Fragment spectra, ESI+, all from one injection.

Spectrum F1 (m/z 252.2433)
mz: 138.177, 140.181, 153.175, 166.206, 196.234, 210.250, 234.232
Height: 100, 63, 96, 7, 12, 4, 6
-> Ion formula C15H30N3+; adduct and structure open. A better scan would help confirm this. Much of the strong signal is not assigned to this ion. Retention time: 25.3 min.

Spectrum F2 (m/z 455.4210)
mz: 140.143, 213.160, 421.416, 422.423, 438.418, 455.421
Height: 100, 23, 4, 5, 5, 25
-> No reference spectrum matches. Tentative formulas, best first: C27H55N2O3+ (score 0.22, explains 96%). Low-mass fragments fit 140.143 C9H18N+. Retention time: 25.4 min.

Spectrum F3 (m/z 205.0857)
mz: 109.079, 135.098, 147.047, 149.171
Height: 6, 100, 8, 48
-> Ion formula C12H13O3+; adduct and structure open. A better scan would help confirm this. Much of the strong signal is not assigned to this ion. Retention time: 25.5 min.

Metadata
Species: Homo sapiens
Mass spectrometer: LTQ Orbitrap Velos
Study design: Lipidomics of primary human airway epithelial cells infected with icMERS-CoV or mock-infected, sampled over a 0-48 h time course. The study asks how the host lipid profile changes during coronavirus infection.
Method: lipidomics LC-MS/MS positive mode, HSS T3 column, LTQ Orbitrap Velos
Time: 12 h
Treatment: mock infection
Material: primary human airway epithelial cells
Project: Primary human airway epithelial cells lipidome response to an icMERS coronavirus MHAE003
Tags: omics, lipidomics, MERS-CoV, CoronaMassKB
